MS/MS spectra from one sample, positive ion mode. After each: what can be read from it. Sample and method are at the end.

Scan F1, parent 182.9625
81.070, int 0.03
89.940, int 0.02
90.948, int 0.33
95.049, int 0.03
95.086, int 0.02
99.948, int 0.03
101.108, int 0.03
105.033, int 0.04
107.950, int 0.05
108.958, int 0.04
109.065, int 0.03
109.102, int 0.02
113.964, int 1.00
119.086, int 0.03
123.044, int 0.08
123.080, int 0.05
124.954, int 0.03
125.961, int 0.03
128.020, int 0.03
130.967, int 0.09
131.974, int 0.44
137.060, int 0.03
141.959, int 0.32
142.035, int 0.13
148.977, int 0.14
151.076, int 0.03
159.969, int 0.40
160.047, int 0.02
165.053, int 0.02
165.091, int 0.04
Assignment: Likely inorganic or metal-containing ion. Estimated probability 0.80. RT = 0.6 min

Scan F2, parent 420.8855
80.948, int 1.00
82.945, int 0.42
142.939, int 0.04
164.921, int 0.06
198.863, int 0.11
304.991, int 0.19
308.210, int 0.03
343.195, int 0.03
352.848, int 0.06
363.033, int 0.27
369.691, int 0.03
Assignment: Likely inorganic or metal-containing ion. Estimated probability 0.80. RT = 0.6 min

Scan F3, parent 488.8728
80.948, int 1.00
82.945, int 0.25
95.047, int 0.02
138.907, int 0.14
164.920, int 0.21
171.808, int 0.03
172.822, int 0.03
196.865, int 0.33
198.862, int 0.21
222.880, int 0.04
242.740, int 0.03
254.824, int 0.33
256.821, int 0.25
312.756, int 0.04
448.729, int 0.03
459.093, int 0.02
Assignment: Likely inorganic or metal-containing ion. Estimated probability 0.80. RT = 0.6 min

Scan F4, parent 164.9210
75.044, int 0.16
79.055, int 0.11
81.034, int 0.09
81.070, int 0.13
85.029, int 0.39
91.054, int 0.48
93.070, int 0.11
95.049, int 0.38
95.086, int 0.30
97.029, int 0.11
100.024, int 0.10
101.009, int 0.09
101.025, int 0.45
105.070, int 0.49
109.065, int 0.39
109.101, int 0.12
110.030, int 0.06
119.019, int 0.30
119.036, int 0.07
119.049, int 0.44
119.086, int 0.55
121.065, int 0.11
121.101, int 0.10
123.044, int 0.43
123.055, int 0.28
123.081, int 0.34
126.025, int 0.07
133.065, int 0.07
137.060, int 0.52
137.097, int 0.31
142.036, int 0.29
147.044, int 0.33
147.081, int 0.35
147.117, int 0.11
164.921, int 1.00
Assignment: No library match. No formula scored well. RT = 0.6 min

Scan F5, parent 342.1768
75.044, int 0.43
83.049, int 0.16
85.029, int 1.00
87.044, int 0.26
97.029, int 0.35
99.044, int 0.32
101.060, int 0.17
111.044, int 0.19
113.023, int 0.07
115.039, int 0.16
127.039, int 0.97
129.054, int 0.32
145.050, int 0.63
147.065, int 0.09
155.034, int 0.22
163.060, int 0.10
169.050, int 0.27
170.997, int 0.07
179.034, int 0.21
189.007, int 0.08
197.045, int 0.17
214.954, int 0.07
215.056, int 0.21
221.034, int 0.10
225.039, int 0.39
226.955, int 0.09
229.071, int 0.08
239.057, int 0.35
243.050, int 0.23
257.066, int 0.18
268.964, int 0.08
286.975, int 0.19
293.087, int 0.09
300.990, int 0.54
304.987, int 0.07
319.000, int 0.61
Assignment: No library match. No formula scored well. Small ions: 147.065 C6H11O4+, 127.039 C6H7O3+, 115.039 C5H7O3+, 113.023 C5H5O3+, 111.044 C6H7O2+, 101.060 C5H9O2+, 99.044 C5H7O2+, 97.029 C5H5O2+, 87.044 C4H7O2+, 85.029 C4H5O2+, 83.049 C5H7O+, 75.044 C3H7O2+. RT = 0.7 min

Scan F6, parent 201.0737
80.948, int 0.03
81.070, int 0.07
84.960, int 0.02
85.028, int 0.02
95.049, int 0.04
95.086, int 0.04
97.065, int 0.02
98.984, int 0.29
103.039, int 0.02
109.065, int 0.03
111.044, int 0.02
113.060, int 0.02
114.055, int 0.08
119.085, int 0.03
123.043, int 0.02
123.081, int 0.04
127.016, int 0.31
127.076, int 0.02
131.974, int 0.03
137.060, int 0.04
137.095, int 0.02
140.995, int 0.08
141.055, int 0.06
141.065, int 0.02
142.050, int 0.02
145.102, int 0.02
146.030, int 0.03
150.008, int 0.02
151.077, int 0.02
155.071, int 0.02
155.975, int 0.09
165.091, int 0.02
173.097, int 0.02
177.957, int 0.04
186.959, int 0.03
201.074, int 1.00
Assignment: Tentative composition C7H14NaO5+. This spectrum alone may not be enough to confirm it. RT = 0.7 min

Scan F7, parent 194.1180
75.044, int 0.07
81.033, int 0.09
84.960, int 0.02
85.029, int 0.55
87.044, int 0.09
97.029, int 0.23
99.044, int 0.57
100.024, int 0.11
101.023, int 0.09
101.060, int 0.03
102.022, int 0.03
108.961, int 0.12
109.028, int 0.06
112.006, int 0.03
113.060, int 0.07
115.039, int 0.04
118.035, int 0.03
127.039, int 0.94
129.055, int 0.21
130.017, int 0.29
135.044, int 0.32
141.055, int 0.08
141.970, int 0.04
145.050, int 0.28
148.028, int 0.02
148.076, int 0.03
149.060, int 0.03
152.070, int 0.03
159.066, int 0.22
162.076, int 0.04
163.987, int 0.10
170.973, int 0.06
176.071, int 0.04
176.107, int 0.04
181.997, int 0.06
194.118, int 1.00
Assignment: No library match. No formula scored well. Mass differences fit C3H9N to 135.044. Small ions: 113.060 C6H9O2+, 99.044 C5H7O2+, 97.029 C5H5O2+, 87.044 C4H7O2+, 85.029 C4H5O2+, 81.033 C5H5O+, 75.044 C3H7O2+. RT = 0.7 min

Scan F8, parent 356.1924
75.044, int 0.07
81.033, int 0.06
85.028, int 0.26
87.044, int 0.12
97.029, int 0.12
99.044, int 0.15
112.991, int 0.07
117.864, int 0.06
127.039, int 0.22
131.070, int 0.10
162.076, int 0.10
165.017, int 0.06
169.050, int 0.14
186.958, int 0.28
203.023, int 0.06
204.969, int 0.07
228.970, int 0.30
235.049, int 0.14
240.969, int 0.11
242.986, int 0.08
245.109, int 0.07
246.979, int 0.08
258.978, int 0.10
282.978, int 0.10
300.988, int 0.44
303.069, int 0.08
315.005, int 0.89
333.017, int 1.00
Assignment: Tentative composition C14H30NO9+. This ion alone may not settle the call. Some main peaks are unassigned, so the spectrum may be mixed. RT = 0.7 min

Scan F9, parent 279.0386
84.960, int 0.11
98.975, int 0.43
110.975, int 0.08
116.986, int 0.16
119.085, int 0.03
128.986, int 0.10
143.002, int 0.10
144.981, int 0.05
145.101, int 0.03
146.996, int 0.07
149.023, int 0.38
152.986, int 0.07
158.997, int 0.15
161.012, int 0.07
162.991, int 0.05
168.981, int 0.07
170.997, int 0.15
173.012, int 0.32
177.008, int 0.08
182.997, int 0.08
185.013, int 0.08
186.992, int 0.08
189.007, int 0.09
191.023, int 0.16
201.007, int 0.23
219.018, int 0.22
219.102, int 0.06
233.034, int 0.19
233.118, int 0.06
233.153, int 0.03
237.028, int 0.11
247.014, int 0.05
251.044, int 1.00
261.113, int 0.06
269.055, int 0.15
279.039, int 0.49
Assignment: Likely calcium adduct ion: CaC8H15O8+. Estimated probability 0.87. RT = 0.8 min

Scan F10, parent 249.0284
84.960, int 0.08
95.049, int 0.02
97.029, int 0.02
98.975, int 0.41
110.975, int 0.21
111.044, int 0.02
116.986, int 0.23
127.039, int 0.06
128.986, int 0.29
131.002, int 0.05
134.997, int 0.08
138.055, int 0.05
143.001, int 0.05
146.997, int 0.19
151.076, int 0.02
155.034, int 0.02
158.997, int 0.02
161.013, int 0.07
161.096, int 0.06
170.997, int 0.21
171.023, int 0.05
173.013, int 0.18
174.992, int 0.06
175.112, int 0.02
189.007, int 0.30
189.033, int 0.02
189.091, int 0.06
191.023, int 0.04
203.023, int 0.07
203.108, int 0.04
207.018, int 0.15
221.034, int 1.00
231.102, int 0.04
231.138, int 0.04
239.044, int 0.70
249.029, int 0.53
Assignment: Likely calcium adduct ion: CaC7H13O7+. Estimated probability 0.84. RT = 0.9 min

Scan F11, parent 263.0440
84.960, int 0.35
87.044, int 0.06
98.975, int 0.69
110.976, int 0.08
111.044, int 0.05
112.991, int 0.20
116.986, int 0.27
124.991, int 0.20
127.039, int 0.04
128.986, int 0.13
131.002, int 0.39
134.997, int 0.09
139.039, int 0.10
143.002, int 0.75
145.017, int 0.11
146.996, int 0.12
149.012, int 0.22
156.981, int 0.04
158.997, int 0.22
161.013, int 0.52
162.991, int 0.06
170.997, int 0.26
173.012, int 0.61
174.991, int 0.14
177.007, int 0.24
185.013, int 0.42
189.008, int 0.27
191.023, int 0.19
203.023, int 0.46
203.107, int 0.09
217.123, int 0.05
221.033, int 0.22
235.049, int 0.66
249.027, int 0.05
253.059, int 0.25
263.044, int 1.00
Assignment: Likely metal adduct ion. Estimated probability 0.86. RT = 0.9 min

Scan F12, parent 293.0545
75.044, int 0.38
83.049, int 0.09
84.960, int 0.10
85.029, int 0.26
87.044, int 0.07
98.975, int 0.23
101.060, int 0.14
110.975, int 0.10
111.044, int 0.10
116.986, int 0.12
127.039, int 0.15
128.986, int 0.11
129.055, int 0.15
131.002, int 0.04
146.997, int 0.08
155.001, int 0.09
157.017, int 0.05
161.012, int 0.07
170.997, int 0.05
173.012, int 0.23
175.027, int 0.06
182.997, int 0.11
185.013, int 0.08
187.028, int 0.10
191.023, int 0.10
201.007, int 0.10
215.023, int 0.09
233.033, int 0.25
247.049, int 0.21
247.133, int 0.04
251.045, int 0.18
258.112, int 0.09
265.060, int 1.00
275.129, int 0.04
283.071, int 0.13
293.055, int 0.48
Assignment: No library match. Formula candidates: C7H19O8P2+ (score 0.11, explains 86%). Mass differences fit CO to 265.060, C2H2O to 251.045, CH2O2 to 247.049, C2H4O2 to 233.033. Small ions: 129.055 C6H9O3+, 127.039 C6H7O3+, 111.044 C6H7O2+, 101.060 C5H9O2+, 87.044 C4H7O2+, 85.029 C4H5O2+, 83.049 C5H7O+, 75.044 C3H7O2+. RT = 0.9 min

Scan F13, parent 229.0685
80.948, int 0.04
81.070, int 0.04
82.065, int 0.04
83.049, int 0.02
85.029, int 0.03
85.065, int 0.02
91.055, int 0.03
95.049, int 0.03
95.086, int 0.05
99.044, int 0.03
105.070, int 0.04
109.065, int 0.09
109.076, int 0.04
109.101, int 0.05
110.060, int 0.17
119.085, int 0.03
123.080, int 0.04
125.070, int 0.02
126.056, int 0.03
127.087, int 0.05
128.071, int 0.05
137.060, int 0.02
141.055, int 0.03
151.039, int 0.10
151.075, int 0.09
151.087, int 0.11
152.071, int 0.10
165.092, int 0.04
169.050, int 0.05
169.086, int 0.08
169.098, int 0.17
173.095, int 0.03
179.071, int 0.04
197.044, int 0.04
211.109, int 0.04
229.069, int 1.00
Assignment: Tentative composition C8H14NaO6+. RT = 1.3 min

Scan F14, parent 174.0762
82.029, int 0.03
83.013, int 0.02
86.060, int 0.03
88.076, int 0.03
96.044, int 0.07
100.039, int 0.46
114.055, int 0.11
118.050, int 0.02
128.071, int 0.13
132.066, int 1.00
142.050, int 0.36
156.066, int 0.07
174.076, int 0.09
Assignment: C7H12NO4+; most likely C7H11NO4 as [M+H]+. No structure assigned. Estimated probability 0.90. RT = 1.5 min.
Fragment ions: 96.044 C5H6NO+ (C2H6O3 lost); 100.039 C4H6NO2+ (C3H6O2 lost); 114.055 C5H8NO2+ (C2H4O2 lost); 128.071 C6H10NO2+ (CH2O2 lost); 132.066 C5H10NO3+ (C2H2O lost); 142.050 C6H8NO3+ (CH4O lost); 156.066 C7H10NO3+ (H2O lost); 174.076 C7H12NO4+ precursor

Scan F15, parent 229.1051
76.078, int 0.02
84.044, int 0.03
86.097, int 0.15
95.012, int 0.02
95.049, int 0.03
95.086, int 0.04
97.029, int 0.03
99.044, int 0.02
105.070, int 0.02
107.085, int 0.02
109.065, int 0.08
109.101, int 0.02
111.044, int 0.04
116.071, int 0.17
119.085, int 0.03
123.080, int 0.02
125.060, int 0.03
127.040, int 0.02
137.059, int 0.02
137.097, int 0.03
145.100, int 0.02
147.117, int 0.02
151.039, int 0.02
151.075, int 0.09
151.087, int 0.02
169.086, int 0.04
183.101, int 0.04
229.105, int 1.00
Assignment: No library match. No formula scored well. Small ions: 151.087 C8H11N2O+, 123.080 C8H11O+, 119.085 C9H11+, 109.101 C8H13+, 107.085 C8H11+, 105.070 C8H9+, 95.012 C5H3O2+, 86.097 C5H12N+, 84.044 C4H6NO+. Possible markers: 86.097 (leucine or isoleucine immonium), 84.044 (glutamate or glutamine fragment). RT = 2.4 min

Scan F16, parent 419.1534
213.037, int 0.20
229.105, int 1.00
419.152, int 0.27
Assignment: C16H28NaO11+; most likely C16H28O11 as [M+Na]+. No structure assigned. Estimated probability 0.80. RT = 2.4 min.
Fragment ions: 213.037 C7H10NaO6+; 229.105 C9H18NaO5+ (C7H10O6 lost); 419.152 C16H28NaO11+ precursor

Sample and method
Source given for the study: Coral reef
Material: seawater exudate (dissolved organic matter)
Setting: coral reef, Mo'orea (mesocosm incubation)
Study: IIN - Coral Reef Metabolites Moorea
Keywords: GNPS, iin, coral reef, Moorea
Accession: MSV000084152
